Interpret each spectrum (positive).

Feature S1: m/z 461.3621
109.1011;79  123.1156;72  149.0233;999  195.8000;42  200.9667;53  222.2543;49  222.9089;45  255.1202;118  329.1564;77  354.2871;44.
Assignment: Best ion formula, uncertain: C29H49O4+. A better scan would help confirm this. RT 80.4 min.
Fragment ions: m/z 149.0233 C8H5O3+; m/z 109.1011 C8H13+

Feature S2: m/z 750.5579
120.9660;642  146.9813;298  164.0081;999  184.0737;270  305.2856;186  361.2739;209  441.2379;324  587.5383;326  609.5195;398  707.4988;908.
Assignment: No confident match or formula. RT 80.6 min.

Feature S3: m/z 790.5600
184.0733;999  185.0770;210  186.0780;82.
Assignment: Likely formula C42H80NO10P ([M+H]+, ion C42H81NO10P+). Likely class: Glycerophospholipids. A better scan would help confirm this. RT 80.8 min.
Fragment ions: m/z 184.0733 C5H15NO4P+

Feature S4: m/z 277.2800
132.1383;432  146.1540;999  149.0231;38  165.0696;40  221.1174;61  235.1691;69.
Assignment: No annotation. RT 81.1 min.

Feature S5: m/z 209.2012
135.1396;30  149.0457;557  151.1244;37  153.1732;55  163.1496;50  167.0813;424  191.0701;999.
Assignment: Composition C13H25N2+; not identified further. A better scan would help confirm this. Much of the strong signal is not assigned to this ion. RT 81.3 min.

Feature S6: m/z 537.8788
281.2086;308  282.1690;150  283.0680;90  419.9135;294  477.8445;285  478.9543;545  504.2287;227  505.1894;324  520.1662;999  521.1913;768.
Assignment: Reads as inorganic or metal-containing ion. A better scan would help confirm this. RT 81.4 min.

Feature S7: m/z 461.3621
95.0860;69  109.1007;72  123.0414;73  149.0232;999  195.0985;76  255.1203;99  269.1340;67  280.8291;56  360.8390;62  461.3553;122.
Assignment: Best ion formula, uncertain: C29H49O4+. The call may need more than this one scan. RT 81.5 min.
Fragment ions: m/z 149.0232 C8H5O3+; m/z 109.1007 C8H13+; m/z 95.0860 C7H11+

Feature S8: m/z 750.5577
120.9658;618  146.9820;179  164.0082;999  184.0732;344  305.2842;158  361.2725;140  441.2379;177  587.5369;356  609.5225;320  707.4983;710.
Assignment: Unassigned. RT 81.6 min.

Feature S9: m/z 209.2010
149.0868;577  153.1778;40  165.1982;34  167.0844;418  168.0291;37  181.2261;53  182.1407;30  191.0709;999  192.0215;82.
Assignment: Composition C13H25N2+; not identified further. A better scan would help confirm this. Much of the strong signal is not assigned to this ion. RT 82.3 min.

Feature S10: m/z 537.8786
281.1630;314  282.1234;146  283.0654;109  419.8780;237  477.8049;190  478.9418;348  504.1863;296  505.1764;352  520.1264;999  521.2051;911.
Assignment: Reads as inorganic or metal-containing ion. A better scan would help confirm this. RT 82.5 min.

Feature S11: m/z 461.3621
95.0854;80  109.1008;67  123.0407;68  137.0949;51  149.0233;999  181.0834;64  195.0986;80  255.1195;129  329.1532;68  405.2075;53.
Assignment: Best ion formula, uncertain: C29H49O4+. The call may need more than this one scan. RT 82.5 min.
Fragment ions: m/z 149.0233 C8H5O3+; m/z 109.1008 C8H13+; m/z 95.0854 C7H11+

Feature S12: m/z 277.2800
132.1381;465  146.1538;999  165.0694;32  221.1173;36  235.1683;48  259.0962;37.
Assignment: No annotation. RT 82.6 min.

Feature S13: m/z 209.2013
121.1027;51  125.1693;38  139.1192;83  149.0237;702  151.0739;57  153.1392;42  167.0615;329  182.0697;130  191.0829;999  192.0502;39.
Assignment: Composition C13H25N2+; not identified further. A better scan would help confirm this. Much of the strong signal is not assigned to this ion. RT 83.4 min.

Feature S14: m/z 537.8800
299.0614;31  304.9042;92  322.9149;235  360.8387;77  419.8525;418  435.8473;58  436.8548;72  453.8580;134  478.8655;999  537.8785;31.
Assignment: Reads as inorganic or metal-containing ion. RT 83.6 min.

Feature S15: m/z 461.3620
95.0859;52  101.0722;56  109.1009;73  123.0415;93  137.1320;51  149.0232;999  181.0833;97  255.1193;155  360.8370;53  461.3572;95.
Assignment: Likely formula C29H48O4 ([M+H]+, ion C29H49O4+). A better scan would help confirm this. RT 83.6 min.
Fragment ions: m/z 461.3572 C29H49O4+ precursor; m/z 149.0232 C8H5O3+; m/z 137.1320 C10H17+; m/z 109.1009 C8H13+; m/z 95.0859 C7H11+

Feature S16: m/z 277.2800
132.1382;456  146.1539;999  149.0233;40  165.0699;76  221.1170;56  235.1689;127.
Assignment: No annotation. RT 83.8 min.

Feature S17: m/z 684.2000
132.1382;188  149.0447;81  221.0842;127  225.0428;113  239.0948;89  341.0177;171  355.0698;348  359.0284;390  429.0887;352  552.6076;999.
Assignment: Reads as siloxane background ion. RT 84.2 min.

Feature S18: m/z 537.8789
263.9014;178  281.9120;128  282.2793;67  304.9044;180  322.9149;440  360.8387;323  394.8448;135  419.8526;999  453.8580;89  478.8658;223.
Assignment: Reads as inorganic or metal-containing ion. RT 84.6 min.

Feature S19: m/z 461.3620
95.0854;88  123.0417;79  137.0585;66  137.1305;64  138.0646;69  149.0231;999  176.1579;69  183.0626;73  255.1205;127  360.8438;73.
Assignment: Likely formula C29H48O4 ([M+H]+, ion C29H49O4+). Likely class: Benzene and substituted derivatives. A better scan would help confirm this. RT 84.7 min.
Fragment ions: m/z 149.0231 C8H5O3+; m/z 95.0854 C7H11+
Ranked candidates for C29H48O4 [M+H]+: 1-O-decyl 2-O-undecyl benzene-1,2-dicarboxylate, CCCCCCCCCCCOC(=O)c1ccccc1C(=O)OCCCCCCCCCC: 0.11; 2-henicosoxycarbonylbenzoic acid, CCCCCCCCCCCCCCCCCCCCCOC(=O)c1ccccc1C(=O)O: 0.10; not listed: 0.79

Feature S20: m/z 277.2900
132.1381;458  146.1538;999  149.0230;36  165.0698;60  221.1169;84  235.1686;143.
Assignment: No annotation. RT 84.9 min.

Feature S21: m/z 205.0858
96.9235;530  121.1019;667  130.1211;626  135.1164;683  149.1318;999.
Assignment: Best ion formula, uncertain: C12H13O3+. A better scan would help confirm this. RT 85.3 min.

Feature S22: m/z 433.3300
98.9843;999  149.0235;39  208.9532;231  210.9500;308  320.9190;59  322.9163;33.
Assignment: Best ion formula, uncertain: C27H45O4+. A better scan would help confirm this. Much of the strong signal is not assigned to this ion. RT 85.3 min.

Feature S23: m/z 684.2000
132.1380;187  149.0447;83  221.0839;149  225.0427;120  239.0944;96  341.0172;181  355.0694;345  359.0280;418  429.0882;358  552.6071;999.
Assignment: Reads as siloxane background ion. RT 85.4 min.

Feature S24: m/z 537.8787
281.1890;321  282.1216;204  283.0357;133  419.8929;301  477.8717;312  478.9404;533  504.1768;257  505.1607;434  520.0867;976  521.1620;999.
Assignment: Reads as inorganic or metal-containing ion. A better scan would help confirm this. RT 85.7 min.

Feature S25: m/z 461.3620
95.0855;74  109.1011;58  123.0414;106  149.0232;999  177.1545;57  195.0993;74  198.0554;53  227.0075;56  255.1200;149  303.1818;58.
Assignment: Best ion formula, uncertain: C29H49O4+. A better scan would help confirm this. RT 85.9 min.
Fragment ions: m/z 149.0232 C8H5O3+; m/z 109.1011 C8H13+; m/z 95.0855 C7H11+
Ranked candidates for C29H48O4 [M+H]+: 1-O-decyl 2-O-undecyl benzene-1,2-dicarboxylate, CCCCCCCCCCCOC(=O)c1ccccc1C(=O)OCCCCCCCCCC: 0.12; 1-O-decyl 2-O-(9-methyldecyl) benzene-1,2-dicarboxylate, CCCCCCCCCCOC(=O)c1ccccc1C(=O)OCCCCCCCCC(C)C: 0.05; 2-O-(8-methylnonyl) 1-O-undecyl benzene-1,2-dicarboxylate, CCCCCCCCCCCOC(=O)c1ccccc1C(=O)OCCCCCCCC(C)C: 0.03; 1-O-hexadecyl 2-O-(3-methylbutyl) benzene-1,2-dicarboxylate, CCCCCCCCCCCCCCCCOC(=O)c1ccccc1C(=O)OCCC(C)C: 0.03; 2-O-hexan-3-yl 1-O-pentadecyl benzene-1,2-dicarboxylate, CCCCCCCCCCCCCCCOC(=O)c1ccccc1C(=O)OC(CC)CCC: 0.03; not listed: 0.74

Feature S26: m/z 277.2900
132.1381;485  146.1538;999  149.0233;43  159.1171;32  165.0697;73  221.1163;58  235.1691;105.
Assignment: Unassigned. RT 86.0 min.

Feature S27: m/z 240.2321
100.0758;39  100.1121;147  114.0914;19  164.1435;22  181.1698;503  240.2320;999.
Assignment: Best ion formula, uncertain: C15H30NO+. RT 86.8 min.

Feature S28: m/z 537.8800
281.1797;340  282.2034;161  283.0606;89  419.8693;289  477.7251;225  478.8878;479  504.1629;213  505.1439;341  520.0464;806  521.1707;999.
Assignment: Reads as inorganic or metal-containing ion. A better scan would help confirm this. RT 86.9 min.

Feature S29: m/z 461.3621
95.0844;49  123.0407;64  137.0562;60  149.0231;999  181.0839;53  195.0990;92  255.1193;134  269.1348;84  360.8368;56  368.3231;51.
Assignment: Best ion formula, uncertain: C29H49O4+. A better scan would help confirm this. RT 87.0 min.
Fragment ions: m/z 149.0231 C8H5O3+
Ranked candidates for C29H48O4 [M+H]+: 1-O-decyl 2-O-undecyl benzene-1,2-dicarboxylate, CCCCCCCCCCCOC(=O)c1ccccc1C(=O)OCCCCCCCCCC: 0.10; 1-O-decyl 2-O-(9-methyldecyl) benzene-1,2-dicarboxylate, CCCCCCCCCCOC(=O)c1ccccc1C(=O)OCCCCCCCCC(C)C: 0.04; CCCCCCCCCCCCCCOC(=O)c1ccccc1C(=O)OC(C)CCC(C)C: 0.03; 2-O-(8-methylnonyl) 1-O-undecyl benzene-1,2-dicarboxylate, CCCCCCCCCCCOC(=O)c1ccccc1C(=O)OCCCCCCCC(C)C: 0.03; not listed: 0.80

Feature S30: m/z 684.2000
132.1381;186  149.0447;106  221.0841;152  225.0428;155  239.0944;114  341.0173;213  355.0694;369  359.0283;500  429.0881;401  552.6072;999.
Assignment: Reads as siloxane background ion. RT 87.0 min.

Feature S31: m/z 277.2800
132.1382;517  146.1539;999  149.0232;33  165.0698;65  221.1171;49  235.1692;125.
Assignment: Unassigned. RT 87.1 min.

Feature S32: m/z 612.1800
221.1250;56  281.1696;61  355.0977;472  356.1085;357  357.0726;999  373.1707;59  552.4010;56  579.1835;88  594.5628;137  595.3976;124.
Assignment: Reads as siloxane background ion. A better scan would help confirm this. RT 87.2 min.

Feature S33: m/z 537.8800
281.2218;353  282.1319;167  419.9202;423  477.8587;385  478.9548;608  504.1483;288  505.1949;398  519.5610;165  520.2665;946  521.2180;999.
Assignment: Reads as inorganic or metal-containing ion. A better scan would help confirm this. RT 88.0 min.

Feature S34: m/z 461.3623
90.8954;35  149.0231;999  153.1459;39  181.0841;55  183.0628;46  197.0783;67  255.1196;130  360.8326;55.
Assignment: Likely formula C29H48O4 ([M+H]+, ion C29H49O4+). Likely class: Benzene and substituted derivatives. A better scan would help confirm this. RT 88.1 min.
Fragment ions: m/z 149.0231 C8H5O3+
Ranked candidates for C29H48O4 [M+H]+: 1-O-decyl 2-O-undecyl benzene-1,2-dicarboxylate, CCCCCCCCCCCOC(=O)c1ccccc1C(=O)OCCCCCCCCCC: 0.11; 2-henicosoxycarbonylbenzoic acid, CCCCCCCCCCCCCCCCCCCCCOC(=O)c1ccccc1C(=O)O: 0.10; not listed: 0.79

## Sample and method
Species: Homo sapiens
MS platform: LTQ Orbitrap Velos
Sample: time: 12 h; method: lipidomics, positive mode, LC-MS/MS, LTQ Orbitrap Velos; treatment: icMERS-CoV infection; material: primary human airway epithelial cells; extract: MPLEx chloroform/methanol, lipid phase
Title: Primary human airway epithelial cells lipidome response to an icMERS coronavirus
